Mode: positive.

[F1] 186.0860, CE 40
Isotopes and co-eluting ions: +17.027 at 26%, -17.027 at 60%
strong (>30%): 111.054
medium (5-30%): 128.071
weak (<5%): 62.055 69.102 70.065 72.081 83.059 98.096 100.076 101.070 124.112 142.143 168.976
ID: Mass differences fit C2H5NO2 to 111.054. By mass alone: 128.071 C6H10NO2+. No confident formula. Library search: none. RT = 218 s

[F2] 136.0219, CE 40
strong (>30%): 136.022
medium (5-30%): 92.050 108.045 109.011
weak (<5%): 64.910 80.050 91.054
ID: Ion formula probably C7H6NS+. The spectrum may be mixed. RT = 218 s.
Annotated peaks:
- 136.022: precursor
- 109.011: C6H5S+ (HCN lost)
- 92.050: C6H6N+ (CS lost)
Candidates, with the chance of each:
- 2,1-benzothiazole, c1ccc2nscc2c1 as [M+H]+: 0.10
- [1,2]thiazolo[2,3-a]pyridin-8-ium, c1cc[n+]2sccc2c1 as [M]+: 0.06
- Phenyl isothiocyanate, S=C=Nc1ccccc1 as [M+H]+: 0.03
- other: 0.81

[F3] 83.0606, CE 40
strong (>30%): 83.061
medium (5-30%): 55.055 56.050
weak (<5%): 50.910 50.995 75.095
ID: Likely formula C4H6N2 ([M+H]+, ion C4H7N2+). RT = 219 s

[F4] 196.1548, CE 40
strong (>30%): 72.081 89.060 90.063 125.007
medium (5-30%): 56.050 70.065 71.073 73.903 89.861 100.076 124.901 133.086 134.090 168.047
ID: Ion formula probably C8H22NO4+. The call may need more than this one scan. The spectrum may be mixed. RT = 219 s.
Annotated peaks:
- 133.086: C6H13O3+ (C2H9NO lost)
- 89.060: C4H9O2+

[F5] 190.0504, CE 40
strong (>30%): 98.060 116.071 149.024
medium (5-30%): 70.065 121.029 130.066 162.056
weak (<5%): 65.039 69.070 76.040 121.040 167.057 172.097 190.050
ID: Ion formula probably C10H8NO3+. The spectrum may be mixed. RT = 219 s.
Annotated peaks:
- 190.050: precursor
- 162.056: C9H8NO2+ (CO lost)
- 149.024: C8H5O3+ (C2H3N lost)
- 121.029: C7H5O2+ (C3H3NO lost)

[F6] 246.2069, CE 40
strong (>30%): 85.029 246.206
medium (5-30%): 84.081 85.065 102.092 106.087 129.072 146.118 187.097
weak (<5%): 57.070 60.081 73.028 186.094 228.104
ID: Ion formula probably C13H28NO3+. The spectrum may be mixed. RT = 219 s.
Annotated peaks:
- 246.206: precursor
- 146.118: C7H16NO2+
- 106.087: C4H12NO2+
- 102.092: C5H12NO+
- 85.065: C5H9O+
- 85.029: C4H5O2+
- 84.081: C5H10N+
- 60.081: C3H10N+

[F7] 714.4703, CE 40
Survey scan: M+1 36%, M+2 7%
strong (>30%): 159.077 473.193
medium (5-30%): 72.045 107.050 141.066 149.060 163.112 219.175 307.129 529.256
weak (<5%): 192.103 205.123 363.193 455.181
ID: [M+NH4]+ of C40H60N2O8, probably Antioxidant 697, CC(C)(C)c1cc(CCC(=O)OCCNC(=O)C(=O)NCCOC(=O)CCc2cc(C(C)(C)C)c(O)c(C(C)(C)C)c2)cc(C(C)(C)C)c1O. Class: Carboxylic acids and derivatives. RT = 220 s.
Annotated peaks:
- 529.256: C28H37N2O8+
- 473.193: C24H29N2O8+
- 363.193: C19H27N2O5+
- 307.129: C15H19N2O5+
- 219.175: C15H23O+
- 163.112: C11H15O+
- 159.077: C6H11N2O3+
- 149.060: C9H9O2+
- 141.066: C6H9N2O2+
- 107.050: C7H7O+ hydroxybenzyl
- 72.045: C3H6NO+
Candidates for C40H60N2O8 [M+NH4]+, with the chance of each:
- Antioxidant 697, CC(C)(C)c1cc(CCC(=O)OCCNC(=O)C(=O)NCCOC(=O)CCc2cc(C(C)(C)C)c(O)c(C(C)(C)C)c2)cc(C(C)(C)C)c1O: 0.87
- other: 0.13

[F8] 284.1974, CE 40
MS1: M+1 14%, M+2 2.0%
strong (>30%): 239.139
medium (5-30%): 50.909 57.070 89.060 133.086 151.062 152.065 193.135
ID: Ion formula probably C14H26N3O3+. RT = 220 s.
Annotated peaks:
- 239.139: C12H19N2O3+ (C2H7N lost)
- 193.135: C11H17N2O+ (C3H9NO2 lost)
- 151.062: C8H9NO2+•
- 57.070: C4H9+

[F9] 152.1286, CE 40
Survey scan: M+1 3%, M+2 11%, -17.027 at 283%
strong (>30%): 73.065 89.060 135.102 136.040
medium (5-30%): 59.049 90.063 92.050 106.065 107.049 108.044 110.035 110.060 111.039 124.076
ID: [M+NH4]+ of C6H14O3, probably 2-(2-Ethoxyethoxy)ethanol, CCOCCOCCO. Class: Organooxygen compounds. RT = 220 s.
Annotated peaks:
- 135.102: C6H15O3+ (NH3 lost)
- 89.060: C4H9O2+ (C2H9NO lost)
- 73.065: C4H9O+ (C2H9NO2 lost)
- 59.049: C3H7O+ (C3H11NO2 lost)
Candidates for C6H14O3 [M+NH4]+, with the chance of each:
- 2-(2-Ethoxyethoxy)ethanol, CCOCCOCCO: 0.74
- other: 0.26

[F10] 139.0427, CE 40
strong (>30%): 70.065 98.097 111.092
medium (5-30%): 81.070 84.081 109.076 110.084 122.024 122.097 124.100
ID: No confident formula. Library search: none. The spectrum may be mixed. RT = 221 s

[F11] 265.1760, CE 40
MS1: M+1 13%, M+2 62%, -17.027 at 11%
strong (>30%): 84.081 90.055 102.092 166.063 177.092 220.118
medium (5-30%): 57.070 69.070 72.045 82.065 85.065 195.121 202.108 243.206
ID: Likely formula C11H21NO5 ([M+NH4]+, ion C11H25N2O5+). RT = 221 s.
Annotated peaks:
- 220.118: C9H18NO5+ (C2H7N lost)
- 202.108: C9H16NO4+ (C2H9NO lost)
- 102.092: C5H12NO+
- 90.055: C3H8NO2+
- 85.065: C5H9O+
- 84.081: C5H10N+
- 82.065: C5H8N+
- 72.045: C3H6NO+
- 69.070: C5H9+
- 57.070: C4H9+

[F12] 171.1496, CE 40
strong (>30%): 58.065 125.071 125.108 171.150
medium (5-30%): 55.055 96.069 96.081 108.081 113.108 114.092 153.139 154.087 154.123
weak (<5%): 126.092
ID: Likely formula C9H18N2O ([M+H]+, ion C9H19N2O+). The spectrum may be mixed. RT = 221 s.
Annotated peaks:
- 171.150: precursor
- 154.123: C9H16NO+ (NH3 lost)
- 153.139: C9H17N2+ (H2O lost)
- 126.092: C7H12NO+ (C2H7N lost)
- 125.108: C7H13N2+ (C2H6O lost)
- 114.092: C6H12NO+ (C3H7N lost)
- 113.108: C6H13N2+ (C3H6O lost)
- 108.081: C7H10N+ (C2H9NO lost)
- 96.081: C6H10N+ (C3H9NO lost)
- 58.065: C3H8N+
- 55.055: C4H7+

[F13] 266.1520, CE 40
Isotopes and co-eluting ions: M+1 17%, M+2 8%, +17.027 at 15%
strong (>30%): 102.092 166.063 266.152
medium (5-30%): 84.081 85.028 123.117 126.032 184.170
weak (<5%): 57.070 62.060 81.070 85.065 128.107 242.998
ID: By mass alone: 128.107 C7H14NO+, 123.117 C9H15+, 102.092 C5H12NO+, 85.065 C5H9O+, 84.081 C5H10N+, 81.070 C6H9+. Ranked ion formulas (unconfirmed): C11H25NO4P+ (91% of fragment height). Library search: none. RT = 221 s

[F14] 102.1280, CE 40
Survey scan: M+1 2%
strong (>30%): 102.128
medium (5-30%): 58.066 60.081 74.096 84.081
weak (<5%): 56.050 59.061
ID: Ion formula C6H16N+; adduct and structure open. Class: Organonitrogen compounds. RT = 221 s.
Annotated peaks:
- 102.128: precursor
- 74.096: C4H12N+ (C2H4 lost)
- 60.081: C3H10N+ (C3H6 lost)
- 58.066: C3H8N+ (C3H8 lost)

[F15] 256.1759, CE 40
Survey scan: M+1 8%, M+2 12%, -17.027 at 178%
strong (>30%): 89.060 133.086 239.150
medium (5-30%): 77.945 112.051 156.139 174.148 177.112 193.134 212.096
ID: [M+NH4]+ of C10H22O6; probably pentaethylene glycol, OCCOCCOCCOCCOCCO or a near isomer. Class: Organooxygen compounds. RT = 222 s.
Annotated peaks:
- 239.150: C10H23O6+ (NH3 lost)
- 177.112: C8H17O4+ (C2H9NO2 lost)
- 174.148: C9H20NO2+ (CH6O4 lost)
- 156.139: C9H18NO+
- 133.086: C6H13O3+
- 89.060: C4H9O2+
Candidates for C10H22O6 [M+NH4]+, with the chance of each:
- pentaethylene glycol, OCCOCCOCCOCCOCCO: 0.44
- other: 0.56

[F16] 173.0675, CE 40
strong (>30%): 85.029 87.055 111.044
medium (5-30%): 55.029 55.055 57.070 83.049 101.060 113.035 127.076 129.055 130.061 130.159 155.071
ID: By mass alone: 129.055 C6H9O3+, 127.076 C7H11O2+, 113.035 C4H5N2O2+, 111.044 C6H7O2+, 101.060 C5H9O2+, 87.055 C3H7N2O+, 83.049 C5H7O+, 57.070 C4H9+, 55.055 C4H7+, 55.029 C2H3N2+. No confident formula. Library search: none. The spectrum may be mixed. RT = 222 s

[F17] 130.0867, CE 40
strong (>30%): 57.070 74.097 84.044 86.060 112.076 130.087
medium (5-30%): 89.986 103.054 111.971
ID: Likely formula C6H11NO2 ([M+H]+, ion C6H12NO2+). The spectrum may be mixed. RT = 222 s.
Annotated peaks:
- 130.087: precursor
- 112.076: C6H10NO+ (H2O lost)
- 86.060: C4H8NO+ (C2H4O lost)
- 84.044: C4H6NO+ (C2H6O lost)
- 74.097: C4H12N+ (C2O2 lost)
- 57.070: C4H9+ (C2H3NO2 lost)

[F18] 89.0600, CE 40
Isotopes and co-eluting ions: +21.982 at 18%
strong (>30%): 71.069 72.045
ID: Ion formula probably C4H9O2+. RT = 222 s

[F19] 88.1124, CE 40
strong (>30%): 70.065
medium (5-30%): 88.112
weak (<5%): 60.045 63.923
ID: Ion formula C5H14N+; adduct and structure open. The spectrum may be mixed. RT = 222 s

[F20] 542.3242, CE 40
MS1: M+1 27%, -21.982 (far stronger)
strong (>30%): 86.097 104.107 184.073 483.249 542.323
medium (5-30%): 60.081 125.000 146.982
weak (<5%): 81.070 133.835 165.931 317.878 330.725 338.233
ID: Likely the lipid LPC 20:5 (C28H48NO7P, [M+H]+). RT = 223 s.
Annotated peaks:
- 542.323: precursor
- 338.233: C19H32NO4+
- 184.073: C5H15NO4P+
- 125.000: C2H6O4P+
- 104.107: C5H14NO+
- 86.097: C5H12N+
- 60.081: C3H10N+

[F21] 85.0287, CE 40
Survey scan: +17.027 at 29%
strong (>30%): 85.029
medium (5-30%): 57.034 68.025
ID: Ion formula C4H5O2+; adduct and structure open. Possibly formed in the source. RT = 223 s

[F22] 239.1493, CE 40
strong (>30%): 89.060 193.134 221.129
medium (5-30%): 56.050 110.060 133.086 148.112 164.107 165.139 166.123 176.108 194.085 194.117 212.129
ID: Ion formula probably C10H23O6+. A better scan would help confirm this. Much of the strong signal is not assigned to this ion. The spectrum may be mixed. RT = 223 s

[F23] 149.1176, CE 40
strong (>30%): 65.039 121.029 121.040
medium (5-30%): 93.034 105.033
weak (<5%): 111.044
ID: Ion formula probably C7H17O3+. The spectrum may be mixed. RT = 223 s

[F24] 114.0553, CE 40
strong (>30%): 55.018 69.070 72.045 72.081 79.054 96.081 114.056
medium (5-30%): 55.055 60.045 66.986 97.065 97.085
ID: Likely formula C5H7NO2 ([M+H]+, ion C5H8NO2+). The spectrum may be mixed. RT = 224 s

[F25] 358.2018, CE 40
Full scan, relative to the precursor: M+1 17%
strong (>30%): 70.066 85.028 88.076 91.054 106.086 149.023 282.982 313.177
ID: Ion formula probably C21H28NO4+. A better scan would help confirm this. RT = 224 s.
Annotated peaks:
- 149.023: C8H5O3+
- 106.086: C4H12NO2+
- 91.054: C7H7+
- 88.076: C4H10NO+
- 85.028: C4H5O2+
- 70.066: C4H8N+

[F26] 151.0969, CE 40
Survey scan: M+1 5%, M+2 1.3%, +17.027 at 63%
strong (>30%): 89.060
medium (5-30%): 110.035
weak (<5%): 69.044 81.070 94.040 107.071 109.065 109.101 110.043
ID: [M+H]+ of C6H14O4; a weak lead is Triethylene glycol, OCCOCCOCCO or something close to it. Class: Organooxygen compounds. RT = 225 s.
Annotated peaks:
- 89.060: C4H9O2+ (C2H6O2 lost)
Candidates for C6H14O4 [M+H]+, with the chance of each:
- Triethylene glycol, OCCOCCOCCO: 0.47
- other: 0.53

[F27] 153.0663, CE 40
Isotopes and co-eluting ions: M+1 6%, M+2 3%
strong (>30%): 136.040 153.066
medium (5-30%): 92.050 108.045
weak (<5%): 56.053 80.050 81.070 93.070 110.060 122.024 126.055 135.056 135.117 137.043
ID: [M+H]+ of C7H8N2O2, probably N1-Methyl-2-pyridone-5-carboxamide, Cn1cc(C(N)=O)ccc1=O. Class: Pyridines and derivatives. RT = 225 s.
Annotated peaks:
- 153.066: precursor
- 136.040: C7H6NO2+ (NH3 lost)
- 110.060: C6H8NO+ (HNCO lost)
- 108.045: C6H6NO+ (CH3NO lost)
- 92.050: C6H6N+ (CH3NO2 lost)
Candidates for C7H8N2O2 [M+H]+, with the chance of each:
- N1-Methyl-2-pyridone-5-carboxamide, Cn1cc(C(N)=O)ccc1=O: 0.86
- other: 0.14

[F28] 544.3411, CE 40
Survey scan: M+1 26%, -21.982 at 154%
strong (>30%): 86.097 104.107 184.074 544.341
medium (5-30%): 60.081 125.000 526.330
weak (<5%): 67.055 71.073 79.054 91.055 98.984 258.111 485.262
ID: Tentatively the lipid LPC 20:4 (C28H50NO7P, [M+H]+). RT = 225 s.
Annotated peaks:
- 544.341: precursor
- 526.330: C28H49NO6P+ (H2O lost)
- 184.074: C5H15NO4P+
- 125.000: C2H6O4P+
- 104.107: C5H14NO+
- 86.097: C5H12N+
- 60.081: C3H10N+

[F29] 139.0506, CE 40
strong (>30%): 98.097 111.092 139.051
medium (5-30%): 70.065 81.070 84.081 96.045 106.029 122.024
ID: Likely formula C6H6N2O2 ([M+H]+, ion C6H7N2O2+). The spectrum may be mixed. RT = 225 s

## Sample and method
Acquired on: Thermo Q Exactive HF-X Orbitrap
Preparation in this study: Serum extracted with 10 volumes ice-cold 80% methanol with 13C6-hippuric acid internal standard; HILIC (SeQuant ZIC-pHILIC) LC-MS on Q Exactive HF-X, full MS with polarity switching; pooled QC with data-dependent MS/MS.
Study design: Mice were infected intraperitoneally with Escherichia coli and serum was collected 48 hours later to study changes in microbial metabolites. Infected mice are compared with uninfected controls by non-targeted metabolomics.
Run type: pooled QC
Method: positive ion data-dependent MS/MS
This injection: material: Blood (serum); chromatography: HILIC; SeQuant ZIC- pHILIC (150 x 2.1mm,5um)
Data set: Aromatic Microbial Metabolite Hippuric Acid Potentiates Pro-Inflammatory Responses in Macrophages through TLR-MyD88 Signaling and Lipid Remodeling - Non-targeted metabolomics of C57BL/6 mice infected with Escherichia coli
